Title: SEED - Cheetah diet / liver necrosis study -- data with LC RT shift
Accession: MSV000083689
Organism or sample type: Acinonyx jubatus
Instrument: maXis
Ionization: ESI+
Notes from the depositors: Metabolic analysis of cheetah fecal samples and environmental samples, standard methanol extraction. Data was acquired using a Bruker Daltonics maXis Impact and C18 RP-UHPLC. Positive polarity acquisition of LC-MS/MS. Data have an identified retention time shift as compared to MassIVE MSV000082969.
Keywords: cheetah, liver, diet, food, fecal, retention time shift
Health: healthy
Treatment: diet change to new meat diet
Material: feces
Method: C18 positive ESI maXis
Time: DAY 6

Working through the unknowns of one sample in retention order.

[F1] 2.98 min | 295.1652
182.0792 <152>
176.9396 <62>
165.0551 <257> <C9H9O3+ (loss of C6H14N2O)>
136.0754 <285> <C8H10NO+ (loss of C7H13NO3)>
129.1029 <62> <C6H13N2O+ (loss of C9H10O3)>
123.0428 <99>
120.0814 <72> <C8H10N+ (loss of C7H13NO4)>
113.9631 <68>
86.0965 <999> <C5H12N+>
69.0709 <74>
-> Likely formula C15H22N2O4 ([M+H]+, ion C15H23N2O4+). Class: Carboxylic acids and derivatives. This scan alone may not settle the call. Confidence 0.85.

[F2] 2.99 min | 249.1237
214.0872 <190>
196.0738 <382>
172.0755 <647> <C11H10NO+ (loss of C2H7NO2)>
169.0860 <143>
168.0800 <744> <C12H10N+ (loss of CH7NO3)>
160.0753 <160> <C10H10NO+ (loss of C3H7NO2)>
158.0960 <660> <C11H12N+ (loss of C2H5NO3)>
154.0654 <220> <C11H8N+ (loss of C2H9NO3)>
144.0798 <999> <C10H10N+ (loss of C3H7NO3)>
143.0725 <269> <C10H9N+•>
-> Likely formula C13H16N2O3 ([M+H]+, ion C13H17N2O3+). Confidence 0.81.
Candidates for C13H16N2O3 [M+H]+, with the chance of each: 2-amino-3-[2-(2-hydroxyethyl)-1H-indol-3-yl]propanoic acid, NC(Cc1c(CCO)[nH]c2ccccc12)C(=O)O, p=26% | NC(CC12COCC1Nc1ccccc12)C(=O)O, p=6% | NC(CC12CCOC1Nc1ccccc12)C(=O)O, p=4% | NC(CC12OCCC1Nc1ccccc12)C(=O)O, p=4% | something else, p=60%

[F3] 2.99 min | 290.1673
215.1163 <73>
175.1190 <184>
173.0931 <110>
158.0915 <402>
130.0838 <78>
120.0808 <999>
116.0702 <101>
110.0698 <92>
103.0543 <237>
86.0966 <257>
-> By mass alone: 120.0808 C8H10N+, 103.0543 C8H7+, 86.0966 C5H12N+. No confident formula. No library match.

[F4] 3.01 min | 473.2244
322.1400 <42> <C15H20N3O5+ (loss of C5H13NO4)>
294.1423 <99>
224.0750 <135>
223.0718 <999> <C10H11N2O4+>
196.0777 <40>
195.0765 <690> <C9H11N2O3+>
187.1085 <100> <C8H15N2O3+>
157.0975 <39>
116.0715 <123>
86.0960 <45> <C5H12N+>
-> Best ion formula, uncertain: C20H33N4O9+. This ion alone may not settle the call. Confidence 0.63.

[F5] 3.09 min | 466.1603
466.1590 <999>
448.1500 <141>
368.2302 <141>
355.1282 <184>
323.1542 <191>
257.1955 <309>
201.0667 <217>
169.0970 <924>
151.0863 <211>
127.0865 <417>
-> Mass differences fit H2O to 448.1500. By mass alone: 169.0970 C8H13N2O2+, 127.0865 C6H11N2O+. No confident formula. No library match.

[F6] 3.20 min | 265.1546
166.0854 <69> <C9H12NO2+ (loss of C5H9NO)>
121.0840 <122>
120.0805 <999> <C8H10N+ (loss of C6H11NO3)>
116.0698 <158> <C5H10NO2+ (loss of C9H11NO)>
103.0539 <90> <C8H7+ (loss of C6H14N2O3)>
93.0694 <38>
86.0948 <26>
72.0807 <286> <C4H10N+ (loss of C10H11NO3)>
70.0661 <30>
-> Likely formula C14H20N2O3 ([M+H]+, ion C14H21N2O3+). Class: Carboxylic acids and derivatives. Confidence 0.98.
Candidates for C14H20N2O3 [M+H]+, with the chance of each: Valylphenylalanine, CC(C)C(N)C(=O)NC(Cc1ccccc1)C(=O)O, p=10% | something else, p=90%

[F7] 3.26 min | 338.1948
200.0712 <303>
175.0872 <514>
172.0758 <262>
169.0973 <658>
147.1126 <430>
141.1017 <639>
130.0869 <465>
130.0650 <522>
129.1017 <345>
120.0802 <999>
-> By mass alone: 147.1126 C6H15N2O2+, 130.0869 C6H12NO2+, 130.0650 C9H8N+, 120.0802 C8H10N+. No confident formula. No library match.

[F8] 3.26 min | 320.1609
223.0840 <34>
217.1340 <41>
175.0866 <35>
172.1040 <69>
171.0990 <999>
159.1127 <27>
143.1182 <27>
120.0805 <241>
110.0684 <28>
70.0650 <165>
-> Composition C16H22N3O4+; not identified further.

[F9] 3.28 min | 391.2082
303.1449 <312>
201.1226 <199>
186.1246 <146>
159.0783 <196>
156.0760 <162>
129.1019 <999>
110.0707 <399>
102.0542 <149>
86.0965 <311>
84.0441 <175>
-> By mass alone: 156.0760 C6H10N3O2+, 110.0707 C5H8N3+, 102.0542 C4H8NO2+, 86.0965 C5H12N+, 84.0441 C4H6NO+. No confident formula. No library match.

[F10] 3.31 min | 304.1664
287.1408 <85>
205.0964 <96> <C11H13N2O2+ (loss of C5H9NO)>
189.0739 <81>
188.0703 <999> <C11H10NO2+ (loss of C5H12N2O)>
170.0595 <168> <C11H8NO+ (loss of C5H14N2O2)>
159.0915 <365> <C10H11N2+ (loss of C6H11NO3)>
146.0599 <493> <C9H8NO+ (loss of C7H14N2O2)>
144.0813 <232> <C10H10N+ (loss of C6H12N2O3)>
132.0806 <107> <C9H10N+ (loss of C7H12N2O3)>
118.0643 <106> <C8H8N+ (loss of C8H14N2O3)>
-> [M+H]+ of C16H21N3O3; a weak lead is Val-trp, CC(C)C(N)C(=O)NC(Cc1c[nH]c2ccccc12)C(=O)O or something close to it. Class: Carboxylic acids and derivatives. Confidence 0.61.
Candidates for C16H21N3O3 [M+H]+, with the chance of each: Val-trp, CC(C)C(N)C(=O)NC(Cc1c[nH]c2ccccc12)C(=O)O, p=61% | 2-(2-aminopentanoylamino)-3-(1H-indol-3-yl)propanoic acid, CCCC(N)C(=O)NC(Cc1c[nH]c2ccccc12)C(=O)O, p=7% | tryptophylvaline, CC(C)C(NC(=O)C(N)Cc1c[nH]c2ccccc12)C(=O)O, p=4% | something else, p=28%

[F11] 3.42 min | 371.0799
259.0512 <124>
242.0415 <66>
241.0380 <735> <C10H10ClN2O3+ (loss of C9H6O)>
224.0306 <93>
223.0286 <999>
206.0223 <110>
205.0172 <844>
196.1445 <57>
177.9928 <62>
161.0255 <45>
-> Best ion formula, uncertain: C19H16ClN2O4+. This scan alone may not settle the call. Confidence 0.69.

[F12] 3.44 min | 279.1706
204.0438 <221>
186.0336 <142>
166.0868 <92> <C9H12NO2+ (loss of C6H11NO)>
156.0110 <142>
124.0869 <285>
120.0801 <879> <C8H10N+ (loss of C7H13NO3)>
108.0446 <141> <C6H6NO+ (loss of C9H17NO2)>
103.0536 <78> <C8H7+ (loss of C7H16N2O3)>
92.0513 <79>
86.0961 <999> <C5H12N+ (loss of C10H11NO3)>
-> [M+H]+ of C15H22N2O3; a weak lead is H-Ile-Phe, CCC(C)C(N)C(=O)NC(Cc1ccccc1)C(=O)O or something close to it. Class: Carboxylic acids and derivatives. Confidence 0.57.
Candidates for C15H22N2O3 [M+H]+, with the chance of each: H-Ile-Phe, CCC(C)C(N)C(=O)NC(Cc1ccccc1)C(=O)O, p=27% | H-Leu-Phe-OH, CC(C)CC(N)C(=O)NC(Cc1ccccc1)C(=O)O, p=7% | something else, p=66%

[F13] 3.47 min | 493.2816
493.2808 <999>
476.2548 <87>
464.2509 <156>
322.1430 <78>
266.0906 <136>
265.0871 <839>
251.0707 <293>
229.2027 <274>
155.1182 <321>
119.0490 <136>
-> Composition C28H37N4O4+; not identified further.

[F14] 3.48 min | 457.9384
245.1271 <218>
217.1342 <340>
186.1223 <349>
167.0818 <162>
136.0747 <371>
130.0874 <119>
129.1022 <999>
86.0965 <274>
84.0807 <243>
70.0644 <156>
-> By mass alone: 129.1022 C6H13N2O+, 86.0965 C5H12N+, 84.0807 C5H10N+, 70.0644 C4H8N+. No confident formula. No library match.

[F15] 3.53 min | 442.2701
442.2697 <239> <C25H36N3O4+ (precursor)>
425.2428 <66> <C25H33N2O4+ (loss of NH3)>
294.2184 <87> <C16H28N3O2+ (loss of C9H8O2)>
277.1925 <122>
276.2060 <104> <C16H26N3O+ (loss of C9H10O3)>
220.1331 <63> <C13H18NO2+>
207.1209 <150>
206.1174 <999> <C12H16NO2+>
205.1335 <178> <C12H17N2O+>
107.0485 <101> <C7H7O+>
-> Likely formula C25H35N3O4 ([M+H]+, ion C25H36N3O4+). Class: Phenols. Confidence 0.88.
Candidates for C25H35N3O4 [M+H]+, with the chance of each: NCCCCN(CCCNC(=O)CCc1ccc(O)cc1)C(=O)CCc1ccc(O)cc1 (in silico), p=11% | O=C(CCc1ccc(O)cc1)NCCCCNCCCNC(=O)CCc1ccc(O)cc1 (in silico), p=5% | something else, p=84%

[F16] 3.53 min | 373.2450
243.1337 <724> <C11H19N2O4+ (loss of C6H14N2O)>
242.1495 <968> <C11H20N3O3+ (loss of C6H13NO2)>
225.1227 <197> <C11H17N2O3+ (loss of C6H16N2O2)>
208.0971 <186>
197.1279 <671> <C10H17N2O2+ (loss of C7H16N2O3)>
188.0710 <184> <C11H10NO2+ (loss of C6H23N3O3)>
132.1006 <324>
131.1184 <516> <C6H15N2O+>
86.0965 <999> <C5H12N+>
84.0427 <238>
-> [M+H]+ of C17H32N4O5; a weak lead is Gln-Leu-Ile, CCC(C)C(NC(=O)C(CC(C)C)NC(=O)C(N)CCC(N)=O)C(=O)O or something close to it. Confidence 0.51.

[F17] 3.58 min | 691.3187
527.2498 <238>
396.1563 <152>
310.1251 <184>
309.1239 <999> <C18H17N2O3+>
292.0960 <206> <C18H14NO3+>
283.1440 <437> <C17H19N2O2+>
264.1006 <141>
219.1337 <239> <C9H19N2O4+>
175.0868 <364> <C10H11N2O+>
120.0793 <372>
-> Best ion formula, uncertain: C33H47N4O12+. Confidence 0.71.

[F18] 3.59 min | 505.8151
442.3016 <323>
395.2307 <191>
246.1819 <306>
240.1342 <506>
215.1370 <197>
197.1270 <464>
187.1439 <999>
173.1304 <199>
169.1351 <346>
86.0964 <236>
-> By mass alone: 86.0964 C5H12N+. No confident formula. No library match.

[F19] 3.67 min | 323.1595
182.0816 <142> <C9H12NO3+ (loss of C7H11NO2)>
180.1001 <22>
165.0735 <163>
164.0700 <999> <C9H10NO2+ (loss of C7H13NO3)>
137.0773 <40>
136.0756 <377> <C8H10NO+ (loss of C8H13NO4)>
125.0793 <28>
124.0751 <135> <C7H10NO+ (loss of C9H13NO4)>
106.0652 <26>
96.0813 <65> <C6H10N+>
-> Best ion formula, uncertain: C16H23N2O5+. Confidence 0.51.

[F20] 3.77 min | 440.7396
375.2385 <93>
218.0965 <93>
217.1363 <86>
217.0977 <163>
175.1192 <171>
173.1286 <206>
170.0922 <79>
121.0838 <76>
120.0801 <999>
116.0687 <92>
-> By mass alone: 173.1286 C8H17N2O2+, 170.0922 C7H12N3O2+, 120.0801 C8H10N+. No confident formula. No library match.

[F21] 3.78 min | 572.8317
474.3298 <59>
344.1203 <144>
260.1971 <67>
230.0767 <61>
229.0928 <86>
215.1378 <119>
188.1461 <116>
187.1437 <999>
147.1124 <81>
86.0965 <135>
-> By mass alone: 147.1124 C6H15N2O2+, 86.0965 C5H12N+. No confident formula. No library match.

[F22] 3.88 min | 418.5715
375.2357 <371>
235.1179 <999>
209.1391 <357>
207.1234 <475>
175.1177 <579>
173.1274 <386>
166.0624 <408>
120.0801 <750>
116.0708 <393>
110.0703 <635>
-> By mass alone: 120.0801 C8H10N+, 116.0708 C5H10NO2+. No confident formula. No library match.

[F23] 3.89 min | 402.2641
402.2643 <999> <C24H36NO4+ (precursor)>
385.2553 <54>
384.2542 <218> <C24H34NO3+ (loss of H2O)>
341.2689 <34>
340.2664 <87>
323.2564 <22>
322.2525 <44> <C23H32N+ (loss of CH4O4)>
302.1737 <17> <C18H24NO3+ (loss of C6H12O)>
244.1703 <19> <C16H22NO+ (loss of C8H14O3)>
185.1154 <25>
-> Likely formula C24H35NO4 ([M+H]+, ion C24H36NO4+). Confidence 0.86.

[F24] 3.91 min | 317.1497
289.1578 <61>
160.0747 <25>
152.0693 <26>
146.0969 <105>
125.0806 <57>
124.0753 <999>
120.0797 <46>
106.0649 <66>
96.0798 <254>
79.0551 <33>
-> By mass alone: 146.0969 C10H12N+, 106.0649 C7H8N+. No confident formula. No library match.

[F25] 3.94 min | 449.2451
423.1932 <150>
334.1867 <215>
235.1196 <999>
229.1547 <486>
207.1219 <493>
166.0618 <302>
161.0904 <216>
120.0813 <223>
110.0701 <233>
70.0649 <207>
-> Reads as magnesium adduct ion (MgC17H37N4O8+). Confidence 0.81.

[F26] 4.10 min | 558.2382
300.1345 <306>
262.1188 <747> <C13H16N3O3+>
245.0905 <290>
234.1236 <235> <C12H16N3O2+>
218.0988 <229>
217.0975 <508> <C12H13N2O2+>
175.0854 <151> <C8H9N5+•>
170.0930 <155> <C7H12N3O2+>
120.0804 <999> <C8H10N+>
104.0524 <226> <C4H10NS+>
-> Likely CSCCC(NC(=O)C(CC(N)=O)NC(=O)C(N)Cc1ccccc1)C(=O)NC(Cc1ccccc1)C(=O)O or a close isomer (C27H35N5O6S, [M+H]+). Class: Polypeptides. Confidence 0.74.
Candidates for C27H35N5O6S [M+H]+, with the chance of each: CSCCC(NC(=O)C(CC(N)=O)NC(=O)C(N)Cc1ccccc1)C(=O)NC(Cc1ccccc1)C(=O)O, p=74% | something else, p=26%

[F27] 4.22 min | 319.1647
195.0827 <61>
194.0809 <621> <C10H12NO3+ (loss of C7H11NO)>
176.0711 <231> <C10H10NO2+ (loss of C7H13NO2)>
166.0864 <626> <C9H12NO2+ (loss of C8H11NO2)>
149.0804 <240>
148.0753 <999> <C9H10NO+ (loss of C8H13NO3)>
135.0673 <58>
134.0596 <263> <C8H8NO+ (loss of C9H15NO3)>
124.0751 <94> <C7H10NO+ (loss of C10H13NO3)>
106.0653 <134> <C7H8N+>
-> Likely formula C17H22N2O4 ([M+H]+, ion C17H23N2O4+). Confidence 0.87.

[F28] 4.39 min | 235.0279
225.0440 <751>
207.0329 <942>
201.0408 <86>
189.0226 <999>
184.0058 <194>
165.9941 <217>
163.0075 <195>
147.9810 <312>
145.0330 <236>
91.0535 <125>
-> Likely siloxane background ion. Confidence 0.95.

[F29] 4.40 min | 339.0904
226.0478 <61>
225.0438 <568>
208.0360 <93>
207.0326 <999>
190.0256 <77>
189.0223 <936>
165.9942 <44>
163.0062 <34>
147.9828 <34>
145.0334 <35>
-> Likely siloxane background ion. Confidence 0.95.

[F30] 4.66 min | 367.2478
331.2281 <650>
313.2141 <362>
295.2069 <229>
271.2065 <970> <C19H27O+ (loss of C2H8O4)>
253.1949 <999> <C19H25+ (loss of C2H10O5)>
175.1119 <476> <C12H15O+ (loss of C9H20O4)>
173.0955 <258> <C12H13O+ (loss of C9H22O4)>
163.1128 <272>
161.0961 <677> <C11H13O+>
159.1165 <228> <C12H15+>
-> Tentatively Cortolone, CC12CCC(O)CC1CCC1C2C(=O)CC2(C)C1CCC2(O)C(O)CO (C21H34O5, [M+H]+). Class: Steroids and steroid derivatives. Confidence 0.55.
Candidates for C21H34O5 [M+H]+, with the chance of each: Cortolone, CC12CCC(O)CC1CCC1C2C(=O)CC2(C)C1CCC2(O)C(O)CO, p=55% | something else, p=45%

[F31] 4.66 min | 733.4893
511.1439 <57>
371.2635 <74>
349.2357 <178> <C21H33O4+>
333.2333 <95>
332.2326 <229>
331.2280 <999> <C21H31O3+>
314.2222 <83>
313.2150 <105> <C21H29O2+>
295.2018 <76>
271.2068 <245>
-> Likely formula C21H34O5 ([2M+H]+, ion C42H69O10+). This ion alone may not settle the call. Confidence 0.74.

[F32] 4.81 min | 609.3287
484.2438 <83> <C26H34N3O6+ (loss of C7H11NO)>
317.1443 <49> <C12H21N4O6+>
304.1730 <85>
303.1706 <436> <C17H23N2O3+>
303.1314 <23>
287.1404 <30>
182.0819 <47> <C9H12NO3+>
181.1051 <119>
180.1016 <999> <C10H14NO2+>
124.0744 <44>
-> Likely formula C33H44N4O7 ([M+H]+, ion C33H45N4O7+). Class: Tetrapyrroles and derivatives. Confidence 0.87.
Candidates for C33H44N4O7 [M+H]+, with the chance of each: CCC1=C(C)C(Cc2[nH]c(Cc3[nH]c(CC4NC(=O)C(C)=C4CCO)c(C)c3CCC(=O)O)c(CCC(=O)O)c2C)NC1=O, p=30% | CC=C1C(=O)NC(Cc2[nH]c(Cc3[nH]c(=CC4NC(=O)C(C)C4CC)c(=CO)c3CCC(=O)O)c(CCC(=O)O)c2C)C1C, p=4% | CCC1C(=O)NC(Cc2[nH]c(Cc3[nH]c(C=C4NC(=O)C(C)C4CC)c(C)c3CCC(=O)O)c(CCC(=O)O)c2C)C1=CO, p=4% | something else, p=62%

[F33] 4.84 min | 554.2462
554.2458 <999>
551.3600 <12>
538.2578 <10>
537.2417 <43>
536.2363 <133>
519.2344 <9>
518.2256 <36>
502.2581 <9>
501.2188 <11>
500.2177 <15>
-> Mass differences fit H2O to 536.2363, 2 H2O to 518.2256. Tentative formulas, best first: C30H34F2N3O5+ (71% of fragment height). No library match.

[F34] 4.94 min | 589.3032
589.3016 <179> <C33H41N4O6+ (precursor)>
467.2361 <116>
466.2312 <257> <C26H32N3O5+ (loss of C7H9NO)>
465.2225 <792>
464.2190 <999>
447.2206 <179> <C31H29NO2+•>
421.2415 <149> <C30H31NO+•>
406.2121 <201> <C24H28N3O3+ (loss of C9H13NO3)>
348.2063 <307> <C22H26N3O+>
346.1924 <202>
-> Likely formula C33H40N4O6 ([M+H]+, ion C33H41N4O6+). Class: Tetrapyrroles and derivatives. Confidence 0.87.
Candidates for C33H40N4O6 [M+H]+, with the chance of each: CC=C1C(=CC2=NC(=Cc3[nH]c(CC4NC(=O)C(CC)=C4C)c(C)c3CCC(=O)O)C(CCC(=O)O)=C2C)NC(=O)C1C (in silico), p=13% | something else, p=87%
